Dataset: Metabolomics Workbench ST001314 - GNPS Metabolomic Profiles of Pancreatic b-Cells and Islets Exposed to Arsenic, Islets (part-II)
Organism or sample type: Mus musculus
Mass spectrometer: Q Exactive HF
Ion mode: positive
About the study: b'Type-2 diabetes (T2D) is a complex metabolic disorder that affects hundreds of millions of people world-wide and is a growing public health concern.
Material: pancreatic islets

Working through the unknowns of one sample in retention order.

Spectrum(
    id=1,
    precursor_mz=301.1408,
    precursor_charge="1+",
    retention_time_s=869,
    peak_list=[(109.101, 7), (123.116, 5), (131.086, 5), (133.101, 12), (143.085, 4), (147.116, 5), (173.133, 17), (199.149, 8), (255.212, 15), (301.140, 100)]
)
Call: Likely formula C16H22O4 ([M+Na]+, ion C16H22NaO4+).
Peak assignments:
- 109.101 C8H13+ (loss of C8H9NaO4)
- 123.116 C9H15+ (loss of C7H7NaO4)
- 131.086 C10H11+ (loss of C6H11NaO4)
- 133.101 C10H13+ (loss of C6H9NaO4)
- 143.085 C11H11+ (loss of C5H11NaO4)
- 147.116 C11H15+ (loss of C5H7NaO4)
- 173.133 C13H17+ (loss of C3H5NaO4)
- 199.149 C15H19+ (loss of CH3NaO4)
- 301.140 C16H22NaO4+ precursor
Possible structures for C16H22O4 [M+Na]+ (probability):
- Dibutyl phthalate, CCCCOC(=O)c1ccccc1C(=O)OCCCC 22%
- Diisobutyl phthalate, CC(C)COC(=O)c1ccccc1C(=O)OCC(C)C 8%
- Dibutyl terephthalate, CCCCOC(=O)c1ccc(C(=O)OCCCC)cc1 6%
- other 64%

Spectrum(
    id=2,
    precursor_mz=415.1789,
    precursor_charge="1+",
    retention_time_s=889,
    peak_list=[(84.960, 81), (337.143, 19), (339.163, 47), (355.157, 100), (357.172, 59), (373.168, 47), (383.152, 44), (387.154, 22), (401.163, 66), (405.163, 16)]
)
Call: Precursor loses CH4O to 383.152, C2H2O to 373.168, C2H4O2 to 355.157. No confident formula. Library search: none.

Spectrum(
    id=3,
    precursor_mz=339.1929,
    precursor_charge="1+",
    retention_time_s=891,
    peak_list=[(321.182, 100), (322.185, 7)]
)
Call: Precursor loses H2O to 321.182. No confident formula. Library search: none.

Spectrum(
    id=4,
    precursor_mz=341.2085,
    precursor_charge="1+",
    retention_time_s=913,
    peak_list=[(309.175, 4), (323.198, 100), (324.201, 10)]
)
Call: Likely formula C20H30O3 ([M+Na]+, ion C20H30NaO3+).
Peak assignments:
- 323.198 C20H28NaO2+ (loss of H2O)
Possible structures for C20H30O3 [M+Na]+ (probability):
- 12-Hydroxyabietic acid, CC(C)C1=CC2=CCC3C(C)(C(=O)O)CCCC3(C)C2CC1O 6%
- (Ent-7alpha)-7-Hydroxy-8(14),15-pimaradien-19-oic acid, C=CC1(C)C=C2C(O)CC3C(C)(C(=O)O)CCCC3(C)C2CC1 6%
- other 88%

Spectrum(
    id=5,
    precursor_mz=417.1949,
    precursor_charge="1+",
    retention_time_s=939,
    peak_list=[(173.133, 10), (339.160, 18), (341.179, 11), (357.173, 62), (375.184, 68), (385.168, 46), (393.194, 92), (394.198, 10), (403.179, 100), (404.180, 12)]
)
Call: Precursor loses CH4O to 385.168, C2H2O to 375.184, C2H4O2 to 357.173. No confident formula. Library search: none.
